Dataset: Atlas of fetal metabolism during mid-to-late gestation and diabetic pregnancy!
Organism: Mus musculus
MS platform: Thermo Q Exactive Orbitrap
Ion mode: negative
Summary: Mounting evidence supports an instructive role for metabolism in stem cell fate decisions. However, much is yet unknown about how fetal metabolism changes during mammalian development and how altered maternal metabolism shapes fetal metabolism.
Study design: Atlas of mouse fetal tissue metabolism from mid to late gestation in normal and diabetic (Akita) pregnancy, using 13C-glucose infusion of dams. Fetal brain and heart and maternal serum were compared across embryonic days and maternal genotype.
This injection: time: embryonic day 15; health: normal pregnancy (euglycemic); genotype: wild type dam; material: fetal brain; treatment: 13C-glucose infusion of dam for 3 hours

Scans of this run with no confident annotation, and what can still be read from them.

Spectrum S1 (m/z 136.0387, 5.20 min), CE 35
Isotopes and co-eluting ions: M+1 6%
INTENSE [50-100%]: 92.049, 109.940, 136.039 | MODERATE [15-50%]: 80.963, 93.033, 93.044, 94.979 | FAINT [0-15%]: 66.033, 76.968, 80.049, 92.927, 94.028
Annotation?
Precursor loses HNCO to 93.033, CO2 to 92.049. Formula: undetermined. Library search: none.

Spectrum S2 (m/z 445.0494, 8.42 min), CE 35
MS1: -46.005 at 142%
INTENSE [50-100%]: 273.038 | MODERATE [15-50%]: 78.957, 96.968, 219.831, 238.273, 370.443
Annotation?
Formula candidates: C10H23O15P2-, score 0.48. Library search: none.

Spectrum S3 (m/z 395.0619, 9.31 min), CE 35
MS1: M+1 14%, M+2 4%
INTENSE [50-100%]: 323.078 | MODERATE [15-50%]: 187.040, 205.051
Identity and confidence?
Formula candidates: C18H11N4O7-, score 0.32. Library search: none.

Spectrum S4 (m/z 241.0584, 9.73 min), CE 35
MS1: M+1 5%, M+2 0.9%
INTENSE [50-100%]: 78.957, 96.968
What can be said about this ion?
Likely formula C6H15N2O6P ([M-H]-, ion C6H14N2O6P-). Much of the strong signal is not assigned to this ion.

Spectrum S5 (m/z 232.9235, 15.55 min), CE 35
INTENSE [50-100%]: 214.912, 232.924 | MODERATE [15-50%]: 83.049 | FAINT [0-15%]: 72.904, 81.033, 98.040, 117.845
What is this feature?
Formula candidates: C8H3Cl2O2S-, score 0.09. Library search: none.

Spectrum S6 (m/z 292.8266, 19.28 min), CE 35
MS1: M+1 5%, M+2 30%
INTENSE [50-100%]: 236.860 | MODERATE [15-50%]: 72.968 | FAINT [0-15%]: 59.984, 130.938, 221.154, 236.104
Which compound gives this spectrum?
Likely inorganic or metal-containing ion.
